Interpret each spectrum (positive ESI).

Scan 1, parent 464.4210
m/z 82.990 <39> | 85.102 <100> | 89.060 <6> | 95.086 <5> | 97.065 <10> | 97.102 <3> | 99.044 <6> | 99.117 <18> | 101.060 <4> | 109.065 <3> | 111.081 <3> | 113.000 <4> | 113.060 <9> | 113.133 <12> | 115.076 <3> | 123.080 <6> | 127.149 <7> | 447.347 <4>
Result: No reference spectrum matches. No confident formula. Small ions: 113.133 C8H17+, 99.117 C7H15+, 85.102 C6H13+. tR 7.7 min.

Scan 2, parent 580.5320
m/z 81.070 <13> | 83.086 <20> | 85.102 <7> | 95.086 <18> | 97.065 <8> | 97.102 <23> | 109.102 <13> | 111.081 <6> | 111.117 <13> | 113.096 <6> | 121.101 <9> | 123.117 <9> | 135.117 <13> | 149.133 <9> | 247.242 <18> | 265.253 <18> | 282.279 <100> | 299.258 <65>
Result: Best ion formula, uncertain: C36H70NO4+. Estimated probability 0.77. tR 7.7 min.

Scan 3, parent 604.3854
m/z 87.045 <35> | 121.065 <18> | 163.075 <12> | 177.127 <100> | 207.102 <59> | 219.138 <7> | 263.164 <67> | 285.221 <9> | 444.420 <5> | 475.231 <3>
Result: Likely Cc1cc(CCC(=O)OCCOCCOCCOC(=O)CCc2cc(C)c(O)c(C(C)(C)C)c2)cc(C(C)(C)C)c1O (C34H50O8, [M+NH4]+). Likely class: Benzene and substituted derivatives. Estimated probability 0.84. tR 7.7 min.
Chance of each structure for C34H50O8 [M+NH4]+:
  Cc1cc(CCC(=O)OCCOCCOCCOC(=O)CCc2cc(C)c(O)c(C(C)(C)C)c2)cc(C(C)(C)C)c1O (0.84)
  something else (0.16)

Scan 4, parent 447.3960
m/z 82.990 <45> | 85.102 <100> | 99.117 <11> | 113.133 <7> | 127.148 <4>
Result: Best ion formula, uncertain: C26H56O3P+. Estimated probability 0.56. tR 7.7 min.
Chance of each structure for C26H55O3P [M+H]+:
  ditridecyl hydrogen phosphite, CCCCCCCCCCCCCOP(O)OCCCCCCCCCCCCC (0.21)
  didodecyl ethyl phosphite, CCCCCCCCCCCCOP(OCC)OCCCCCCCCCCCC (0.07)
  something else (0.72)

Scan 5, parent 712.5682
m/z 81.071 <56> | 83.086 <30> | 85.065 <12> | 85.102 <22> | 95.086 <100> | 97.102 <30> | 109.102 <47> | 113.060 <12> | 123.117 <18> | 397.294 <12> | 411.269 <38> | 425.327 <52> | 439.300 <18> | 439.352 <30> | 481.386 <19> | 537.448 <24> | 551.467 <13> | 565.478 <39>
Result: Best ion formula, uncertain: C41H78NO8+. tR 7.6 min.

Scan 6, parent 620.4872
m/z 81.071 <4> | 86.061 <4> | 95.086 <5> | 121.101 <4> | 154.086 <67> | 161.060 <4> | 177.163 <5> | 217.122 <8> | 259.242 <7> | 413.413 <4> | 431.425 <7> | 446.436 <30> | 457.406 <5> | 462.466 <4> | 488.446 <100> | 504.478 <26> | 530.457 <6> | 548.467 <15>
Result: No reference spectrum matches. Tentative formulas, best first: C37H66NO6+ (97% of fragment height). Mass differences fit C5H8O4 to 488.446. Small ions: 95.086 C7H11+. tR 7.7 min.

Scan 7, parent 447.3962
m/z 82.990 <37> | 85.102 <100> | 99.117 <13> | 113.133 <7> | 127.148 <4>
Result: Best ion formula, uncertain: C26H56O3P+. Estimated probability 0.56. tR 7.6 min.
Chance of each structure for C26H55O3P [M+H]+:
  ditridecyl hydrogen phosphite, CCCCCCCCCCCCCOP(O)OCCCCCCCCCCCCC (0.21)
  didodecyl ethyl phosphite, CCCCCCCCCCCCOP(OCC)OCCCCCCCCCCCC (0.07)
  something else (0.72)

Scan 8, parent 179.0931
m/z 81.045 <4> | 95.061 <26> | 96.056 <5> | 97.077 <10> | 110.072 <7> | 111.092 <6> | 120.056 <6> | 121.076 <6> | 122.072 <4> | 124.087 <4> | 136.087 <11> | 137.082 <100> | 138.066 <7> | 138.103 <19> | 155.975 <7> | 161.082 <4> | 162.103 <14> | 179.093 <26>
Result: C8H11N4O+; most likely C8H10N4O as [M+H]+. No structure assigned. Estimated probability 0.81. tR 7.6 min.

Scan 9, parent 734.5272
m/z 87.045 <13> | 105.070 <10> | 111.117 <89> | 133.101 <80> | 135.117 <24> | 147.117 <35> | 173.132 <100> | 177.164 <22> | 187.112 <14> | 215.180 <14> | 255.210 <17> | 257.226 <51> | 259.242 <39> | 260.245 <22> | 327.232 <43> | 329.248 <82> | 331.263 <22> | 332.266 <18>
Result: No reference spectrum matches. No confident formula. Small ions: 173.132 C13H17+, 133.101 C10H13+, 111.117 C8H15+. tR 7.6 min.

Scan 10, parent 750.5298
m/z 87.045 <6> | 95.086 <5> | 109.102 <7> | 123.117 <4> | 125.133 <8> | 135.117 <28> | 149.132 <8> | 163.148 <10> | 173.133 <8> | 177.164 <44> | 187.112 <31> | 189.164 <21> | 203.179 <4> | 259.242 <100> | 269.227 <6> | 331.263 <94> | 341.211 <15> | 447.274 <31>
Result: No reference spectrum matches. Tentative formulas, best first: C46H72NO7+ (100% of fragment height); C39H77NO10P+ (100% of fragment height). Small ions: 163.148 C12H19+, 135.117 C10H15+, 125.133 C9H17+. tR 7.6 min.

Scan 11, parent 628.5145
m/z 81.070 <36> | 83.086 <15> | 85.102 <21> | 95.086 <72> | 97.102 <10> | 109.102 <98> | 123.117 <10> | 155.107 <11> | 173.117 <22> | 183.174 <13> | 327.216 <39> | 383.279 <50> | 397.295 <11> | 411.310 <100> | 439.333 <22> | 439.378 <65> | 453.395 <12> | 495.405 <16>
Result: Best ion formula, uncertain: C36H70NO7+. Estimated probability 0.70. tR 7.7 min.

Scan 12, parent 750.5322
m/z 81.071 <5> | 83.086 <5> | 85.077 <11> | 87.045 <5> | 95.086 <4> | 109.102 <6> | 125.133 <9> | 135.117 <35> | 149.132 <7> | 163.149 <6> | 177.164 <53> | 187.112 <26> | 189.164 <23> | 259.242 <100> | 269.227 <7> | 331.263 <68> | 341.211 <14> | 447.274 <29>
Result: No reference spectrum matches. Tentative formulas, best first: C46H72NO7+ (96% of fragment height). Small ions: 135.117 C10H15+, 125.133 C9H17+, 85.077 C4H9N2+. tR 7.8 min.

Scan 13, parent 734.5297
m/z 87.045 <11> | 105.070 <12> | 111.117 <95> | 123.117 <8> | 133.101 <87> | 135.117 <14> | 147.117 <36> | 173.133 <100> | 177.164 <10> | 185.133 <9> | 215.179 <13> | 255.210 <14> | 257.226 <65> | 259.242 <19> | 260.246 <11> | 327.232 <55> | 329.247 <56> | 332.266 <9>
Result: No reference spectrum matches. No confident formula. Small ions: 173.133 C13H17+, 133.101 C10H13+, 111.117 C8H15+. tR 7.8 min.

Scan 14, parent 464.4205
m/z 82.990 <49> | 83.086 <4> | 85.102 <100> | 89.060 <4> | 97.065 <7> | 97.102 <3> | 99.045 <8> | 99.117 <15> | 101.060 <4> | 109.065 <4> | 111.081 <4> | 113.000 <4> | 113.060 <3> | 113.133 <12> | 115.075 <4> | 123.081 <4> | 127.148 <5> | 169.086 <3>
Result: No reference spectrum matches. No confident formula. Small ions: 113.133 C8H17+, 99.117 C7H15+, 85.102 C6H13+. tR 7.7 min.

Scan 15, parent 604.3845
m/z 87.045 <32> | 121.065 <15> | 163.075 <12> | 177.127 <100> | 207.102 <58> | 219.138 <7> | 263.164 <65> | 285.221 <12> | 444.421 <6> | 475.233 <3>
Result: Likely Cc1cc(CCC(=O)OCCOCCOCCOC(=O)CCc2cc(C)c(O)c(C(C)(C)C)c2)cc(C(C)(C)C)c1O (C34H50O8, [M+NH4]+). Likely class: Benzene and substituted derivatives. Estimated probability 0.83. tR 7.7 min.
Chance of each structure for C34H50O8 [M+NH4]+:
  Cc1cc(CCC(=O)OCCOCCOCCOC(=O)CCc2cc(C)c(O)c(C(C)(C)C)c2)cc(C(C)(C)C)c1O (0.83)
  something else (0.17)

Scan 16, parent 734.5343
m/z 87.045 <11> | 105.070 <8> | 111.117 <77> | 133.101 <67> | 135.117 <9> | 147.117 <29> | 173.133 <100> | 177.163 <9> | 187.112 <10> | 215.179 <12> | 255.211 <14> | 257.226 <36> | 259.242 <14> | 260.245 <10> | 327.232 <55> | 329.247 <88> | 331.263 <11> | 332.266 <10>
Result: C46H72NO6+; most likely C46H68O6 as [M+NH4]+. No structure assigned. This scan alone may not settle the call. Estimated probability 0.81. tR 7.6 min.

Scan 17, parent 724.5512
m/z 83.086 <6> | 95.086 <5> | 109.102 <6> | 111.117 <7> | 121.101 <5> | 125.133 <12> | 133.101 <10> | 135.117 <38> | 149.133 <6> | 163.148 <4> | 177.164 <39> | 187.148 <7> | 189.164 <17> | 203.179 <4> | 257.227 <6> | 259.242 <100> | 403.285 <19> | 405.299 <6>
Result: Best ion formula, uncertain: C45H74NO6+. Estimated probability 0.70. tR 7.7 min.

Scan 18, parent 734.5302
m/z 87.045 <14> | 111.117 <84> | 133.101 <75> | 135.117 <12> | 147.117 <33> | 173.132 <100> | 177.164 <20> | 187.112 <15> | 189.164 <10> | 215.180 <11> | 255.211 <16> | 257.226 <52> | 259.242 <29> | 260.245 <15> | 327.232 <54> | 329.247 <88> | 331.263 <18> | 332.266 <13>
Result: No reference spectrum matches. No confident formula. Small ions: 173.132 C13H17+, 133.101 C10H13+, 111.117 C8H15+. tR 7.6 min.

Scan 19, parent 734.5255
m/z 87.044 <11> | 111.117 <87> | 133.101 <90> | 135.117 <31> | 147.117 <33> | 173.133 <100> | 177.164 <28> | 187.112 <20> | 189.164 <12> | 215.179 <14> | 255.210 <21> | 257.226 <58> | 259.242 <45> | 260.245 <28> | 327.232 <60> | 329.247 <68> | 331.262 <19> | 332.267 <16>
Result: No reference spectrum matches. No confident formula. Small ions: 173.133 C13H17+, 133.101 C10H13+, 111.117 C8H15+. tR 7.7 min.

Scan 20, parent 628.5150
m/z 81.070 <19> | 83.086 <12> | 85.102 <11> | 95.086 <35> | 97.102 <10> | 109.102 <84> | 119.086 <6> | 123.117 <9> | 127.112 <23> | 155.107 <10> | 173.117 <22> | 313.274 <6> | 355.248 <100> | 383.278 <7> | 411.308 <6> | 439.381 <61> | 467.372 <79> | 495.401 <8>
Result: Best ion formula, uncertain: C36H70NO7+. tR 7.6 min.

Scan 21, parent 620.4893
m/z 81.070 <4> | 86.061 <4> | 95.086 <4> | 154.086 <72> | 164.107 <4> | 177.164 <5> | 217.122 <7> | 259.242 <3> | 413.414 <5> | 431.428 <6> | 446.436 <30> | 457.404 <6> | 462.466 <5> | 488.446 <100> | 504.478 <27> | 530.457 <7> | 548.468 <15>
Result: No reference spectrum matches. Tentative formulas, best first: C37H66NO6+ (97% of fragment height). Top candidate: [M+NH4]+ of C37H62O6. Mass differences fit C5H8O4 to 488.446. tR 7.7 min.

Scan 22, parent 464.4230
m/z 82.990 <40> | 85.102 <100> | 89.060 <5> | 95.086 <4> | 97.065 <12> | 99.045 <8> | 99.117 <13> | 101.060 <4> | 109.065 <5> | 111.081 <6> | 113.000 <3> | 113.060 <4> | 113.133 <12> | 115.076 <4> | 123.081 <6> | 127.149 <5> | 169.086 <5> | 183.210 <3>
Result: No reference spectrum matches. No confident formula. Small ions: 99.117 C7H15+, 97.065 C6H9O+, 85.102 C6H13+. tR 7.7 min.

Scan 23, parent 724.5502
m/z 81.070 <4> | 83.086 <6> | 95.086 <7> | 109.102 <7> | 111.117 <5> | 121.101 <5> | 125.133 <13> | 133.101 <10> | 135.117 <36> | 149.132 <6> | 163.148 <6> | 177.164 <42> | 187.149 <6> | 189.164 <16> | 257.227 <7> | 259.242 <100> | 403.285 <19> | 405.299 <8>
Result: Best ion formula, uncertain: C45H74NO6+. Estimated probability 0.70. tR 7.6 min.

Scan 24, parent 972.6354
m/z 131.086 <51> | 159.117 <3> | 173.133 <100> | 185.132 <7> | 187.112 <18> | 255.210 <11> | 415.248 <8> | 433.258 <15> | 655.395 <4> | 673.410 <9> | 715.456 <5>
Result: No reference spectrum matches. No confident formula. Small ions: 173.133 C13H17+, 131.086 C10H11+. tR 7.7 min.

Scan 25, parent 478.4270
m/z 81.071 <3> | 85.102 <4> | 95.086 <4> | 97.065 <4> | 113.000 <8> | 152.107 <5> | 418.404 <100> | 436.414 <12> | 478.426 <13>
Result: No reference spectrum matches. Tentative formulas, best first: C30H56NO3+ (94% of fragment height). tR 7.7 min.

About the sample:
Acquired on: Q Exactive
Preparation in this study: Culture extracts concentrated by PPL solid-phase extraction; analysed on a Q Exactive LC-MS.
Sample metadata: run type: pooled QC
Dataset: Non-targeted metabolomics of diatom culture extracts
Keywords: Diatom, Exometabolome, Environmental Metabolomics
